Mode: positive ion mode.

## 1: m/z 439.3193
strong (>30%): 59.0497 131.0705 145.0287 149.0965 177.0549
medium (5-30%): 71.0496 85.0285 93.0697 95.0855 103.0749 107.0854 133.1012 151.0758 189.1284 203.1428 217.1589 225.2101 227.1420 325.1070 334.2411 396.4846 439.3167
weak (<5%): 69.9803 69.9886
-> By mass alone: 149.0965 C10H13O+, 133.1012 C10H13+, 131.0705 C6H11O3+, 107.0854 C8H11+, 95.0855 C7H11+, 93.0697 C7H9+, 85.0285 C4H5O2+, 71.0496 C4H7O+, 59.0497 C3H7O+. Ranked ion formulas (unconfirmed): C29H43O3+ (87% of fragment height); C22H48O6P+ (94% of fragment height). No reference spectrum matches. It comes off at 4.4 min.

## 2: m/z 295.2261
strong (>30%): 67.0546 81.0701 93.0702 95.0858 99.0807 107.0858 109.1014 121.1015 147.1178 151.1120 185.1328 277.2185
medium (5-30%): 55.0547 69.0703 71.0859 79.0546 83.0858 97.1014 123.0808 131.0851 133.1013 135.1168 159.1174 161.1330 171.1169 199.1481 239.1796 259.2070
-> The ion is C18H31O3+. Class: Fatty Acyls. It comes off at 4.4 min.
Peaks:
  259.2070 C18H27O+
  199.1481 C15H19+
  161.1330 C12H17+
  159.1174 C12H15+
  151.1120 C10H15O+
  147.1178 C11H15+
  135.1168 C10H15+
  133.1013 C10H13+
  131.0851 C10H11+
  123.0808 C8H11O+
  121.1015 C9H13+
  109.1014 C8H13+
  107.0858 C8H11+
  99.0807 C6H11O+
  97.1014 C7H13+
  95.0858 C7H11+
  93.0702 C7H9+
  83.0858 C6H11+
  81.0701 C6H9+
  79.0546 C6H7+
  71.0859 C5H11+
  69.0703 C5H9+
  67.0546 C5H7+
  55.0547 C4H7+

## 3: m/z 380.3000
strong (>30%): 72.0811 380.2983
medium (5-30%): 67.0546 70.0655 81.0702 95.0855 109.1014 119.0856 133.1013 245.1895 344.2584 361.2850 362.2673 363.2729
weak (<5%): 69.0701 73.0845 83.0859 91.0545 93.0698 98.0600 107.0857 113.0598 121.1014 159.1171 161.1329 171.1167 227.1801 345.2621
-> Tentative composition C22H39N2O3+. The selected precursor is its M+1 isotope peak. It comes off at 4.4 min.

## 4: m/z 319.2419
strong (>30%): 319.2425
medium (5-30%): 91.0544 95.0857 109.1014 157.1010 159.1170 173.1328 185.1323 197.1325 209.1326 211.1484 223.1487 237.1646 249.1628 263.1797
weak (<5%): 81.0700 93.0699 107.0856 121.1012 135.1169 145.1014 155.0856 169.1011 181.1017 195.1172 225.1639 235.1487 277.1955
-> Tentative composition C24H31+. A better scan would help confirm this. It comes off at 4.4 min.
Peaks:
  319.2425 precursor
  277.1955 C21H25+
  263.1797 C20H23+
  237.1646 C18H21+
  235.1487 C18H19+
  225.1639 C17H21+
  223.1487 C17H19+
  211.1484 C16H19+
  209.1326 C16H17+
  197.1325 C15H17+
  195.1172 C15H15+
  185.1323 C14H17+
  181.1017 C14H13+
  173.1328 C13H17+
  169.1011 C13H13+
  159.1170 C12H15+
  157.1010 C12H13+
  155.0856 C12H11+
  145.1014 C11H13+
  135.1169 C10H15+
  121.1012 C9H13+
  109.1014 C8H13+
  107.0856 C8H11+
  95.0857 C7H11+
  93.0699 C7H9+
  91.0544 C7H7+
  81.0700 C6H9+

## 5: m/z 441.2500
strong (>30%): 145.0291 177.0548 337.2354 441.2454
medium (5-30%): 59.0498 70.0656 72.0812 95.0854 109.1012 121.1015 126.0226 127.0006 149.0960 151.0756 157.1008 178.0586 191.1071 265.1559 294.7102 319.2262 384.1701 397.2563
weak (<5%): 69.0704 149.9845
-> By mass alone: 157.1008 C12H13+, 121.1015 C9H13+, 109.1012 C8H13+, 95.0854 C7H11+, 72.0812 C4H10N+, 70.0656 C4H8N+, 59.0498 C3H7O+. Ranked ion formulas (unconfirmed): C24H33N4O4+ (81% of fragment height). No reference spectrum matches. It comes off at 4.5 min.

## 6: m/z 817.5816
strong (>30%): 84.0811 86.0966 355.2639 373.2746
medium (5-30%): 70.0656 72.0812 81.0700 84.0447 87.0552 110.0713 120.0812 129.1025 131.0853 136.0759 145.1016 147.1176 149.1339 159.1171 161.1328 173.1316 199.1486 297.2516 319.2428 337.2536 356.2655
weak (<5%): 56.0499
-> By mass alone: 161.1328 C12H17+, 159.1171 C12H15+, 147.1176 C11H15+, 145.1016 C11H13+, 136.0759 C8H10NO+, 131.0853 C10H11+, 129.1025 C6H13N2O+, 120.0812 C8H10N+, 110.0713 C5H8N3+, 87.0552 C3H7N2O+, 86.0966 C5H12N+, 84.0811 C5H10N+, 84.0447 C4H6NO+, 81.0700 C6H9+, 72.0812 C4H10N+, 70.0656 C4H8N+. Possible markers: 86.0966 (leucine or isoleucine immonium), 84.0811 (lysine or pipecolate immonium), 70.0656 (proline immonium). No formula scored well. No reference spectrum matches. It comes off at 4.5 min.

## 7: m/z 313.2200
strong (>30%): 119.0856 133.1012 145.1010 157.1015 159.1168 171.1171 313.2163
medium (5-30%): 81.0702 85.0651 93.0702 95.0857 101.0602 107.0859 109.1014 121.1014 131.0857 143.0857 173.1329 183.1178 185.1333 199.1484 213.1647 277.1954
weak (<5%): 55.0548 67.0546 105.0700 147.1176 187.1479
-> By mass alone: 121.1014 C9H13+, 109.1014 C8H13+, 107.0859 C8H11+, 105.0700 C8H9+, 101.0602 C5H9O2+, 95.0857 C7H11+, 93.0702 C7H9+, 85.0651 C5H9O+, 81.0702 C6H9+, 67.0546 C5H7+, 55.0548 C4H7+. Ranked ion formulas (unconfirmed): C18H33O2S+ (84% of fragment height). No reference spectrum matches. It comes off at 4.4 min.

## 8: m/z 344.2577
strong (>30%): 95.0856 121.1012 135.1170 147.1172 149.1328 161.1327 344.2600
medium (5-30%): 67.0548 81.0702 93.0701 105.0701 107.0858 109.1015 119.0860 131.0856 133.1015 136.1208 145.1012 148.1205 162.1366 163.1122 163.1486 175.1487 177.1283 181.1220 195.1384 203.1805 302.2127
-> Ranked ion formulas (unconfirmed): C22H34NO2+ (97% of fragment height). Assuming C22H34NO2+: main product ions: 302.2127 C19H28NO2+, 203.1805 C15H23+, 195.1384 C12H19O2+, 181.1220 C11H17O2+, 177.1283 C12H17O+, 175.1487 C13H19+, 163.1486 C12H19+, 163.1122 C11H15O+, 161.1327 C12H17+, 149.1328 C11H17+, 147.1172 C11H15+, 145.1012 C11H13+, 135.1170 C10H15+, 133.1015 C10H13+, 131.0856 C10H11+, 121.1012 C9H13+, 119.0860 C9H11+, 109.1015 C8H13+, 107.0858 C8H11+, 105.0701 C8H9+, 95.0856 C7H11+, 93.0701 C7H9+, 81.0702 C6H9+, 67.0548 C5H7+. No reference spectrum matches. It comes off at 4.5 min.

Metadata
Sample origin: Mus musculus
Instrument: Q Exactive
Extract: methanol-water (1:1)
Method: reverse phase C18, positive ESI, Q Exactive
Project: ABX 3D Mouse Plates 1-16
MassIVE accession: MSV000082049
